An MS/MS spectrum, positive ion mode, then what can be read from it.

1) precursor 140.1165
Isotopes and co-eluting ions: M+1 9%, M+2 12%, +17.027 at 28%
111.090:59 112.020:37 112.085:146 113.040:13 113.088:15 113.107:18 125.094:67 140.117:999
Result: Ion C7H14N3+, likely [M+H]+ of C7H13N3; structure open. RT = 52 s Energy setting: 9.
Peaks:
- 111.090 C6H11N2+
- 112.085 C5H10N3+
- 113.107 C6H13N2+
- 140.117 precursor

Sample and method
Organism or sample type: Homo sapiens
Instrument: Agilent 6550 QTOF
Method: HILIC positive mode
Material: follicular fluid
This injection: sample source: Follicular fluid; fertility status: Control
Data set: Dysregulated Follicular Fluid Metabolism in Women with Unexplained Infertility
